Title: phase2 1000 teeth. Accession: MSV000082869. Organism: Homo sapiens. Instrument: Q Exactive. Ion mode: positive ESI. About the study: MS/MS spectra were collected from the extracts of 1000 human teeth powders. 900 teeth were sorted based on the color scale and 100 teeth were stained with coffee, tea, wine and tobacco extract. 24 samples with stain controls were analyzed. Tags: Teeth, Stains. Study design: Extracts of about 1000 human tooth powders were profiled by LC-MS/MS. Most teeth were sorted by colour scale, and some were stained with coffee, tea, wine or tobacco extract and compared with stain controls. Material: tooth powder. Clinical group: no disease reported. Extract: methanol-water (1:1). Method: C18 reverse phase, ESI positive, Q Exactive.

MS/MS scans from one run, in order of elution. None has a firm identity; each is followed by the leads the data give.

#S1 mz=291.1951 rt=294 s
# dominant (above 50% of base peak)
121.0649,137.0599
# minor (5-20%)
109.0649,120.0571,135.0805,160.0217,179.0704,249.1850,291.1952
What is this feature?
Mass differences fit C2H2O to 249.1850. Ion formula probably C18H27O3+. A better scan would help confirm this. Confidence 0.90.

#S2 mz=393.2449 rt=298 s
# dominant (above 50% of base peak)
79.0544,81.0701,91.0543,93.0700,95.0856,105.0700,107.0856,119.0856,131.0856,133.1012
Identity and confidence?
Formula candidates: C23H37O3S+ 0.77. Assuming C23H37O3S+: fragments: 119.0856 C9H11+, 93.0700 C7H9+, 91.0543 C7H7+, 81.0701 C6H9+.

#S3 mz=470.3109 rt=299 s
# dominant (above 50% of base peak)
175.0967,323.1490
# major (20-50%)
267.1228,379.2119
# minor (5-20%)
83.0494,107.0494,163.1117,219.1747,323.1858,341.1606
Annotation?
Fragments: 323.1858 C18H27O5+, 267.1228 C14H19O5+, 219.1747 C15H23O+, 175.0967 C8H15O4+, 163.1117 C11H15O+, 83.0494 C5H7O+. Ion C25H44NO7+, likely [M+NH4]+ of C25H40O7; structure open. Confidence 0.84.
Structure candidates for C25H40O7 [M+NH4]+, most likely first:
- CCC(=O)OCC(CO)(CO)COC(=O)CCc1cc(C(C)(C)C)c(O)c(C(C)(C)C)c1 (in silico) 0.20
- something else 0.80
